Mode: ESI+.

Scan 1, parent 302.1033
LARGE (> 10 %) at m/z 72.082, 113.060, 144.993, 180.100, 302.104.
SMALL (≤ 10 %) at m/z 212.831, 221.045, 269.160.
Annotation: Fragments with one fitting formula: 113.060 C6H9O2+, 72.082 C4H10N+. tR 28.6 min.

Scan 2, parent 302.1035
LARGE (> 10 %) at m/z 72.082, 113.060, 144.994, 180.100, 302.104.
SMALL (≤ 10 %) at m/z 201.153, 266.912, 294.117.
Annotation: Fragments with one fitting formula: 113.060 C6H9O2+. tR 30.2 min.

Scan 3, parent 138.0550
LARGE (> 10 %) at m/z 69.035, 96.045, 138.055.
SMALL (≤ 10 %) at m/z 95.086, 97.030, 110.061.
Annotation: Fragments with one fitting formula: 110.061 C6H8NO+, 97.030 C5H5O2+, 96.045 C5H6NO+. tR 28.3 min.

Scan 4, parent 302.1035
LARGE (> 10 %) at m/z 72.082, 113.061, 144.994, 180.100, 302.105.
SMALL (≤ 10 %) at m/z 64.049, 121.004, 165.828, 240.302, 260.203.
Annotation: Fragments with one fitting formula: 113.061 C6H9O2+, 72.082 C4H10N+. tR 29.4 min.

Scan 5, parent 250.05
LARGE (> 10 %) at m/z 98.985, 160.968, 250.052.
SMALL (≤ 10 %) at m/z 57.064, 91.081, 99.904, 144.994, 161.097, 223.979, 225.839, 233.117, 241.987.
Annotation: Likely inorganic or metal-containing ion. tR 29.8 min.

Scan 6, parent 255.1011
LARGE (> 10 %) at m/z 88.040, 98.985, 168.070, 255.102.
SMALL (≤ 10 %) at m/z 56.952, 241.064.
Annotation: Fragments with one fitting formula: 88.040 C3H6NO2+. tR 28.7 min.

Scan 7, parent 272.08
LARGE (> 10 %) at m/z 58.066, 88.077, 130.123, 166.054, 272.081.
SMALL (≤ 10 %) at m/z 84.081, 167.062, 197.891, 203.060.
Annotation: Fragments with one fitting formula: 130.123 C7H16NO+, 84.081 C5H10N+. tR 30.0 min.

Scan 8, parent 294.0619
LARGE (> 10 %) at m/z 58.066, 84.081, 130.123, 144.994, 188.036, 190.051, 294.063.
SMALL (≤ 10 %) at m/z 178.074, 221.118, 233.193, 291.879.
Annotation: Fragments with one fitting formula: 84.081 C5H10N+. tR 29.4 min.

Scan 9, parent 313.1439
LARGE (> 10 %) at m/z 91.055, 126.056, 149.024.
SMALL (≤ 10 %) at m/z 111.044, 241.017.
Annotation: Fragments with one fitting formula: 126.056 C6H8NO2+, 91.055 C7H7+. tR 28.2 min.

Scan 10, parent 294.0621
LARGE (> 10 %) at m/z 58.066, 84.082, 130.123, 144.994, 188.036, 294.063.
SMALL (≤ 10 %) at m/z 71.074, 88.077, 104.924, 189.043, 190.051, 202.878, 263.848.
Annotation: Fragments with one fitting formula: 84.082 C5H10N+. tR 30.7 min.

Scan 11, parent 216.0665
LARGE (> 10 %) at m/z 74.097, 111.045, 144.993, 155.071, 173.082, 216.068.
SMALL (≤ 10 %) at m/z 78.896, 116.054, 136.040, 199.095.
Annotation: Unknown. tR 28.5 min.

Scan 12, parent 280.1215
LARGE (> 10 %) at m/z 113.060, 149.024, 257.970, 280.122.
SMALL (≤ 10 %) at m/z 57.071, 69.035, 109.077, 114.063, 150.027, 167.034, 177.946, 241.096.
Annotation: Fragments with one fitting formula: 113.060 C6H9O2+. tR 30.2 min.

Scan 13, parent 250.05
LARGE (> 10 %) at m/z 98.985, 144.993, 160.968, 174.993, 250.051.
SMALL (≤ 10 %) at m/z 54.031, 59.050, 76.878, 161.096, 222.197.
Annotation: Likely inorganic or metal-containing ion. tR 30.5 min.

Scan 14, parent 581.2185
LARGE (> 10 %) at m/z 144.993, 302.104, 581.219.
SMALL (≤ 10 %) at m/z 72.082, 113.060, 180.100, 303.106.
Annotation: Fragments with one fitting formula: 113.060 C6H9O2+, 72.082 C4H10N+. tR 30.8 min.

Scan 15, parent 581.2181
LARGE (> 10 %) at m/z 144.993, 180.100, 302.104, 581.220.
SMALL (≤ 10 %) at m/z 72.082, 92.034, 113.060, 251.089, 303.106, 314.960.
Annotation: Fragments with one fitting formula: 113.060 C6H9O2+, 72.082 C4H10N+. tR 30.3 min.

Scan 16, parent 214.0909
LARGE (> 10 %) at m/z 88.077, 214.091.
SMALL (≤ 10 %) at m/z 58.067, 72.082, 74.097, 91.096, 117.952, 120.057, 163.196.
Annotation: Fragments with one fitting formula: 88.077 C4H10NO+, 74.097 C4H12N+, 72.082 C4H10N+. tR 29.8 min.

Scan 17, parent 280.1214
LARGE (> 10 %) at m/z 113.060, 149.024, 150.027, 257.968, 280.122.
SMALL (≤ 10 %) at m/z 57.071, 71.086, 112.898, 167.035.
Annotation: Fragments with one fitting formula: 113.060 C6H9O2+. tR 29.5 min.

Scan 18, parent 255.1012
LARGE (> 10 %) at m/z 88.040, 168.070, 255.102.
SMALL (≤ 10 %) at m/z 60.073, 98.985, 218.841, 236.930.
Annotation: Fragments with one fitting formula: 88.040 C3H6NO2+. tR 29.8 min.

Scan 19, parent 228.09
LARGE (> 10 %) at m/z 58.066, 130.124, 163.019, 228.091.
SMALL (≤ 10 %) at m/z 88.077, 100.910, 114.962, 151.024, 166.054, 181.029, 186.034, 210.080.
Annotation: Fragments with one fitting formula: 130.124 C7H16NO+. tR 30.6 min.

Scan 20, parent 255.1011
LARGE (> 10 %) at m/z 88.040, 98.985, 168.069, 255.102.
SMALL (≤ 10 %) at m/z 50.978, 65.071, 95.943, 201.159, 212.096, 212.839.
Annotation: Fragments with one fitting formula: 88.040 C3H6NO2+. tR 30.1 min.

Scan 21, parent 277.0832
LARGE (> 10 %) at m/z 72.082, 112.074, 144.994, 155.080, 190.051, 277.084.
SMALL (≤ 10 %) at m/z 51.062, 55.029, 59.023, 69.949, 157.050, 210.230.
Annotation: Fragments with one fitting formula: 72.082 C4H10N+, 55.029 C2H3N2+. tR 29.8 min.

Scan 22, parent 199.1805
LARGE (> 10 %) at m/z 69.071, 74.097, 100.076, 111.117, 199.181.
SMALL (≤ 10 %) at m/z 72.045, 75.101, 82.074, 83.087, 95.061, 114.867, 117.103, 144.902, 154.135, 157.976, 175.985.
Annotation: Fragments with one fitting formula: 111.117 C8H15+, 100.076 C5H10NO+, 74.097 C4H12N+, 69.071 C5H9+. tR 28.5 min.

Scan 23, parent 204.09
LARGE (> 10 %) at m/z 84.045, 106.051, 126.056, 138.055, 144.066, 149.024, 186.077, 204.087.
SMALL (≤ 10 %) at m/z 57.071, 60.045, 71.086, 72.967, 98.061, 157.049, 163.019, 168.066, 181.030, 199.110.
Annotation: Fragments with one fitting formula: 138.055 C7H8NO2+, 84.045 C4H6NO+. tR 28.6 min.

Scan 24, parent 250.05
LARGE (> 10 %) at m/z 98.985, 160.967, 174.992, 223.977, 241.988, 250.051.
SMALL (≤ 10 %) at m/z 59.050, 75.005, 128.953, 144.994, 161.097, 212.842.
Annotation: Likely inorganic or metal-containing ion. tR 28.9 min.

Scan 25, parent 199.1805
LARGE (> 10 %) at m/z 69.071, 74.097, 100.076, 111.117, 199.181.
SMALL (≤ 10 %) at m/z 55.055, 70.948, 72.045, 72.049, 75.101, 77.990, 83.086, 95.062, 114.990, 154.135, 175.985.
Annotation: Fragments with one fitting formula: 111.117 C8H15+, 100.076 C5H10NO+, 74.097 C4H12N+. tR 28.2 min.

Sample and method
Organism: Sphingomonas_sp
MS platform: Q Exactive
Preparation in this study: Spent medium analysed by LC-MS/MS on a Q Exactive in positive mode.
Strain: URHD0057
Material: spent medium
Method: Q Exactive, positive mode, LC-MS/MS
Treatment: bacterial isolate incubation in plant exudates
Study: Avena isolates exudates uptake
